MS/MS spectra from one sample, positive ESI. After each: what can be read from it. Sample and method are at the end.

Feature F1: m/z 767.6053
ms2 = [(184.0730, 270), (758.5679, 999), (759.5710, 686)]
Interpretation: Best ion formula, uncertain: C42H85N2NaO6P+. Another ion of the same compound would help confirm this. Some main peaks are unassigned, so the spectrum may be mixed. RT 6.3 min.

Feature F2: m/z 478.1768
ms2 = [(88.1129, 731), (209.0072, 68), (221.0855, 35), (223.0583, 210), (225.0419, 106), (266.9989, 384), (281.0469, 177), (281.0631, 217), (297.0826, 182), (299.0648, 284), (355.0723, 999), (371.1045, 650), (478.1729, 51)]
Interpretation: Likely siloxane background ion. A better scan would help confirm this. RT 4.5 min.

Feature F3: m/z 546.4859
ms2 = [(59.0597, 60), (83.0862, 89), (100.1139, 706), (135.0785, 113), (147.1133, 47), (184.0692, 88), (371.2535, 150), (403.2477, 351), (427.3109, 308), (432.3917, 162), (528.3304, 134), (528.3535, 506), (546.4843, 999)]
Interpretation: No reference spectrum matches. No confident formula. By mass alone: 83.0862 C6H11+, 59.0597 C2H7N2+. RT 5.6 min.

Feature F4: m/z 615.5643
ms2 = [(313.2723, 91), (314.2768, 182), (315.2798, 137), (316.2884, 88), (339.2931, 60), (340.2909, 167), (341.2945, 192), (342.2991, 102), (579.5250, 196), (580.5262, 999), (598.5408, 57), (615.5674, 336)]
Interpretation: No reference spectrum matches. Tentative formulas, best first: C36H75N2O5+ 0.79. If C36H75N2O5+: main product ions: 598.5408 C36H72NO5+, 580.5262 C36H70NO4+, 342.2991 C20H40NO3+, 315.2798 C21H35N2+, 313.2723 C19H37O3+. Precursor loses H2O + NH3 to 580.5262. RT 8.0 min.

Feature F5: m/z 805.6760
ms2 = [(184.0727, 262, "C5H15NO4P+"), (361.2740, 31, "C23H37O3+"), (387.2822, 16), (418.3081, 15), (444.3249, 26), (445.3323, 16), (622.6079, 11), (664.5759, 21), (747.6359, 14, "C42H88N2O6P+ loss of C3H6O"), (773.6519, 12, "C44H90N2O6P+ loss of CH4O"), (778.5626, 8), (803.0831, 19), (805.6748, 999, "C45H94N2O7P+ precursor")]
Interpretation: Likely the lipid SM 40:0;O3 (C45H93N2O7P, [M+H]+). RT 7.5 min.

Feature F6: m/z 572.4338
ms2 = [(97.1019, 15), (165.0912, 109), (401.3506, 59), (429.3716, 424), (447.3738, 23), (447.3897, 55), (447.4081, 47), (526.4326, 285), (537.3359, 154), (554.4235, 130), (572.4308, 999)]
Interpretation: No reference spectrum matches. No confident formula. Precursor loses H2O to 554.4235, CH2O2 to 526.4326. RT 5.7 min.

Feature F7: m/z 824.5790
ms2 = [(184.0727, 236, "C5H15NO4P+"), (621.3075, 58), (704.2994, 70), (720.2684, 57), (722.3187, 38), (764.3508, 37), (806.5680, 960, "C46H81NO8P+ loss of H2O"), (824.5731, 999, "C46H83NO9P+ precursor")]
Interpretation: Tentatively the lipid PC 38:5;O (C46H82NO9P, [M+H]+). RT 4.7 min.

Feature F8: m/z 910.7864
ms2 = [(429.3734, 999, "C29H49O2+"), (447.3470, 453, "C28H47O4+"), (447.3798, 280), (464.4043, 64), (736.5535, 41), (752.5203, 132), (850.5084, 74), (893.7672, 64), (910.7980, 36)]
Interpretation: Tentatively Tocopherylquinone, CC1=C(C)C(=O)C(CCC(C)(O)CCCC(C)CCCC(C)CCCC(C)C)=C(C)C1=O or a related isomer (C29H50O3, [2M+NH4]+). Another ion of the same compound would help confirm this. RT 5.6 min.

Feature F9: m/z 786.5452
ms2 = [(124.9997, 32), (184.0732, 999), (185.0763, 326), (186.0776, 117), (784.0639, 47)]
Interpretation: Best ion formula, uncertain: C42H78N2O9P+. The selected precursor is its M+1 isotope peak. RT 6.4 min.

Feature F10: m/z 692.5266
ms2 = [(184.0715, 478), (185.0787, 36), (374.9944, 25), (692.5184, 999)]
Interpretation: Best ion formula, uncertain: C37H75NO8P+. A better scan would help confirm this. RT 5.6 min.

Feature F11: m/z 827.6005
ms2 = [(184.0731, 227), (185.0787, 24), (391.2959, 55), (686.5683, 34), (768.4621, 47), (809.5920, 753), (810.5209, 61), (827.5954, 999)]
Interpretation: Tentatively the lipid PC 38:4;O (C46H84NO9P, [M+H]+). The selected precursor is its M+1 isotope peak. RT 5.3 min.

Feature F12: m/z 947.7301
ms2 = [(485.3586, 999, "C29H50NaO4+"), (665.4761, 35), (694.5073, 54), (695.0249, 144), (697.5218, 70), (773.5028, 38), (887.4553, 230), (887.4847, 356), (926.6766, 42), (947.7189, 260)]
Interpretation: Best ion formula, uncertain: C58H100NaO8+. Another ion of the same compound would help confirm this. RT 5.1 min.

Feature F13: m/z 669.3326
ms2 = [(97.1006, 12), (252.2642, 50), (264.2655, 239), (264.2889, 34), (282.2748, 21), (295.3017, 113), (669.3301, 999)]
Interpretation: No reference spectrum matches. Tentative formulas, best first: C41H46N2NaO5+ 0.12. By mass alone: 97.1006 C7H13+. RT 7.1 min.

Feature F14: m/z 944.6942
ms2 = [(252.2619, 27), (262.2556, 87), (264.2688, 92, "C18H34N+"), (282.2784, 24), (584.5646, 55, "C36H74NO4+"), (602.5831, 787, "C40H76NO2+"), (620.5990, 94, "C40H78NO3+"), (764.6407, 109, "C46H86NO7+"), (884.6141, 84), (884.6399, 47, "C49H90NO12+ loss of C3H8O"), (926.6906, 782, "C52H96NO12+ loss of H2O"), (944.7029, 999, "C52H98NO13+ precursor")]
Interpretation: Tentatively the lipid Hex2Cer 40:2;O2 (C52H97NO13, [M+H]+). RT 7.2 min.

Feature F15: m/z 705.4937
ms2 = [(124.9991, 35), (184.0731, 999, "C5H15NO4P+"), (185.0758, 278), (186.0768, 100)]
Interpretation: Likely the lipid SM 35:7;O2 (C40H69N2O6P, [M+H]+). RT 5.9 min.

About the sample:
Organism or sample type: Homo sapiens
Clinical group: metabolic syndrome
Material: plasma
Time: visit 1
Project: Metabolomics Workbench ST000663 - GNPS - Metabolic Syndrome Plasma Lipidomics
